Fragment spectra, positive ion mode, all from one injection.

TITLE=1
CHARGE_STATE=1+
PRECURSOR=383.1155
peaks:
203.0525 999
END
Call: Formula candidates: C18H23O7S+ 0.14; C12H24NaO12+ 0.12. Precursor loses C6H12O6 to 203.0525. RT 11 s.

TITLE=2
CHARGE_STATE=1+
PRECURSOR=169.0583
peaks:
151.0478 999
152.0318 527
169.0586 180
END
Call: [M+Na]+ of C5H10N2O3, probably Glutamine, NC(=O)CCC(N)C(=O)O. Class: Carboxylic acids and derivatives. RT 11 s.
Candidates for C5H10N2O3 [M+Na]+, with the chance of each: Glutamine, NC(=O)CCC(N)C(=O)O, p=80%; other, p=20%
Peaks: 151.0478 C5H8N2NaO2+ loss of H2O; 152.0318 C5H7NNaO3+ loss of NH3; 169.0586 C5H10N2NaO3+ precursor

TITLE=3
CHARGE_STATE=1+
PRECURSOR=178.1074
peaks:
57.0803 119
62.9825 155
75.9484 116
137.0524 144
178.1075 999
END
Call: Ion formula probably C7H16NO4+. RT 12 s.

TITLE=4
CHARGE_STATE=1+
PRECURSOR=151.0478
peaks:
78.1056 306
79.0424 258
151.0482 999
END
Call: Ion formula C5H8N2NaO2+; adduct and structure open. Another ion of the same compound would help confirm this. RT 13 s.

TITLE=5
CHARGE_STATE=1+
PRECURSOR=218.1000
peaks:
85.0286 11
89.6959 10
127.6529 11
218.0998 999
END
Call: Ion formula C7H17NNaO5+; adduct and structure open. Another ion of the same compound would help confirm this. RT 14 s.

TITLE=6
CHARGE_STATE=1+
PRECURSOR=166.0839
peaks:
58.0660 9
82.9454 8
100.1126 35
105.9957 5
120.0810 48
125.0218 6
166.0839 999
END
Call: Ion formula probably C7H13NNaO2+. Another ion of the same compound would help confirm this. RT 14 s.

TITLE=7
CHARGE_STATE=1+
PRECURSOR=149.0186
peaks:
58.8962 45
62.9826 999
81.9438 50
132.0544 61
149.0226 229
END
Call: Reads as inorganic or metal-containing ion. RT 15 s.

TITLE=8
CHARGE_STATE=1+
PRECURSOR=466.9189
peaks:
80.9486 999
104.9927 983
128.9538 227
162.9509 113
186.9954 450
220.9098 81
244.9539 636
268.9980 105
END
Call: Probably not a sample metabolite as such: salt cluster ion, C8H12O8Cl2Na7+. RT 16 s.

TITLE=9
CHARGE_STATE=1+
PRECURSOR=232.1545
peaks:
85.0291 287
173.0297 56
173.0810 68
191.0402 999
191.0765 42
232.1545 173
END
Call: Ion formula probably C11H22NO4+. The call may need more than this one scan. Much of the strong signal is not assigned to this ion. RT 16 s.

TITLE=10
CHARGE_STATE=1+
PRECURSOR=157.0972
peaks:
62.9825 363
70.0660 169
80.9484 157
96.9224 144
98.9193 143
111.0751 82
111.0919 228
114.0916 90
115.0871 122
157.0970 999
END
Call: C7H13N2O2+; most likely C7H12N2O2 as [M+H]+. No structure assigned. The spectrum may be mixed. RT 16 s.

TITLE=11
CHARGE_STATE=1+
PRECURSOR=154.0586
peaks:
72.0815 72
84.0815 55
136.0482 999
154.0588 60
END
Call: C4H9N3NaO2+; most likely C4H9N3O2 as [M+Na]+. No structure assigned. RT 17 s.
Candidates for C4H9N3O2 [M+Na]+, with the chance of each: Creatine, CN(CC(=O)O)C(=N)N, p=30%; 2-carbamimidamidopropanoic acid, CC(NC(=N)N)C(=O)O, p=8%; other, p=62%
Peaks: 136.0482 C4H7N3NaO+ loss of H2O; 154.0588 C4H9N3NaO2+ precursor

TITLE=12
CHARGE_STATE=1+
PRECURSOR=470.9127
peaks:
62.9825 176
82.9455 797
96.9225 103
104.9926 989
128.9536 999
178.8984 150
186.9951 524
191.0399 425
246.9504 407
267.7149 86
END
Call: Reads as inorganic or metal-containing ion. The spectrum may be mixed. RT 20 s.

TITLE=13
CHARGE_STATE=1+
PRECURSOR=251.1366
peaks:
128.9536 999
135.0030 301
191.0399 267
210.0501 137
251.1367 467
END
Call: Ion formula probably C11H20N2NaO3+. Another ion of the same compound would help confirm this. Much of the strong signal is not assigned to this ion. The spectrum may be mixed. RT 20 s.

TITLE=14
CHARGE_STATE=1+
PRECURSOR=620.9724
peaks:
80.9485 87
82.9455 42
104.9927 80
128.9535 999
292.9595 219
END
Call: Reads as inorganic or metal-containing ion. The spectrum may be mixed. RT 20 s.

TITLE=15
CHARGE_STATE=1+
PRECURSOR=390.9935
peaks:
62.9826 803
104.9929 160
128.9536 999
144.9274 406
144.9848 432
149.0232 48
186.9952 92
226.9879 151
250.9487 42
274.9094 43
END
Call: Reads as inorganic or metal-containing ion. RT 23 s.

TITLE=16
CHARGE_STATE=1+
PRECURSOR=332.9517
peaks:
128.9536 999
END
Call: Formula candidates: C5H7N2O11P2+ 0.15. RT 24 s.

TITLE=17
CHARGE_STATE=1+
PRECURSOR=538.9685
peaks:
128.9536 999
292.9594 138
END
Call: Reads as inorganic or metal-containing ion. RT 25 s.

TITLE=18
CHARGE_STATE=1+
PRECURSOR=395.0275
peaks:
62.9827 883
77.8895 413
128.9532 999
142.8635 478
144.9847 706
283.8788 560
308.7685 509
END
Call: Reads as inorganic or metal-containing ion. RT 25 s.

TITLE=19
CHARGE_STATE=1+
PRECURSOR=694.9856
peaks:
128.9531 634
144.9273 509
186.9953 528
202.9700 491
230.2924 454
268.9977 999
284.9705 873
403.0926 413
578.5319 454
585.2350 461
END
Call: Reads as inorganic or metal-containing ion. A better scan would help confirm this. RT 26 s.

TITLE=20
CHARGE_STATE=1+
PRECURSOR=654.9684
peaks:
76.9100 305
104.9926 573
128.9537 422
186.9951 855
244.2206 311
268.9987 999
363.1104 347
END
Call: Probably not a sample metabolite as such: salt cluster ion, C14H21O14ClNa9+. RT 29 s.

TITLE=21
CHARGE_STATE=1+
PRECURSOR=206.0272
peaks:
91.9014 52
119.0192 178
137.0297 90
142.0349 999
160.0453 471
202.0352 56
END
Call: Probably not a sample metabolite as such: magnesium adduct ion, MgC5H10O7+. RT 33 s.

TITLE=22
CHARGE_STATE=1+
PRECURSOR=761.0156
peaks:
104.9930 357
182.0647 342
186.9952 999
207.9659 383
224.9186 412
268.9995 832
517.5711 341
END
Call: Probably not a sample metabolite as such: salt cluster ion, C18H27O18Na10+. RT 34 s.

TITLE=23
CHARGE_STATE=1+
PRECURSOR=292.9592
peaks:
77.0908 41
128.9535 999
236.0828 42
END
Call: Reads as inorganic or metal-containing ion. RT 40 s.

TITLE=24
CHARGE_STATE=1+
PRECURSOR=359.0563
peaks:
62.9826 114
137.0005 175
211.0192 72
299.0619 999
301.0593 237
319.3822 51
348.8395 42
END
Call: Reads as siloxane background ion. RT 44 s.

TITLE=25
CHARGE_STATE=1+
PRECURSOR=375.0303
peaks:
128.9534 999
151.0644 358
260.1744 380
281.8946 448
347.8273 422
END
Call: Reads as inorganic or metal-containing ion. RT 46 s.

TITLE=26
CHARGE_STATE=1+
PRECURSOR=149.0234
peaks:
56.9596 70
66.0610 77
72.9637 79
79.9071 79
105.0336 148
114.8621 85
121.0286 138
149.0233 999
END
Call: Ion formula C8H5O3+; adduct and structure open. RT 58 s.

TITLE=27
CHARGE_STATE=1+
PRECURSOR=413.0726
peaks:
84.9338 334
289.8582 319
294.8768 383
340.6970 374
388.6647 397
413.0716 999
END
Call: Reads as inorganic or metal-containing ion. RT 63 s.

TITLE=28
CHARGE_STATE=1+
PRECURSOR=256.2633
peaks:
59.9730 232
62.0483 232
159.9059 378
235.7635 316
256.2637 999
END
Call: Ion formula probably C16H34NO+. Much of the strong signal is not assigned to this ion. RT 66 s.

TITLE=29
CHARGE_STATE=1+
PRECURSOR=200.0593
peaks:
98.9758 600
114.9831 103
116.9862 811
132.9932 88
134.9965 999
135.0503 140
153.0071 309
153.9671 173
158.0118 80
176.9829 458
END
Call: Probably not a sample metabolite as such: calcium adduct ion, CaC8H13N2Na+. RT 68 s.

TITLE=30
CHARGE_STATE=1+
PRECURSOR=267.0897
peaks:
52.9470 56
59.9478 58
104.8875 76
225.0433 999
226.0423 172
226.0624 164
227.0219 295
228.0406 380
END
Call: Reads as siloxane background ion. RT 70 s.

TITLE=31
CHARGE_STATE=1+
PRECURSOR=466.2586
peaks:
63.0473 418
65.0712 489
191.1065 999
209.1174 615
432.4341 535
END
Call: Ion formula probably C28H36NO5+. RT 79 s.
Peaks: 191.1065 C12H15O2+; 209.1174 C12H17O3+

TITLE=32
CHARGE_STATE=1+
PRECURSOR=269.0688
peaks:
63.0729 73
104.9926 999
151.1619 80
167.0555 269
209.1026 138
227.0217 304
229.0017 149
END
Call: Formula candidates: C11H14N2O4P+ 0.17. Precursor loses C3H6 to 227.0217. The spectrum may be mixed. RT 80 s.

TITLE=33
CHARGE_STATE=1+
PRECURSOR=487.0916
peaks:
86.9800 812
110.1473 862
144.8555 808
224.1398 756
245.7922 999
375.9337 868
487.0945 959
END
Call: Reads as inorganic or metal-containing ion. RT 90 s.

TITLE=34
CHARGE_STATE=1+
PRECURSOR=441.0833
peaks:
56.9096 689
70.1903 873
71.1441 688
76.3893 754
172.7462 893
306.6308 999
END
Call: Ion formula probably C21H19KN2NaO5+. Another ion of the same compound would help confirm this. Much of the strong signal is not assigned to this ion. RT 99 s.

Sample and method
Species: Homo sapiens
Instrument: Thermo Scientific Q Exactive Orbitrap
This injection: time: run-in end (before transplantation); method: lipidomics positive mode; material: cerebrospinal fluid; clinical group: secondary progressive multiple sclerosis; treatment: intracerebroventricular transplantation of allogeneic neural stem cells; time group: REND
Dataset: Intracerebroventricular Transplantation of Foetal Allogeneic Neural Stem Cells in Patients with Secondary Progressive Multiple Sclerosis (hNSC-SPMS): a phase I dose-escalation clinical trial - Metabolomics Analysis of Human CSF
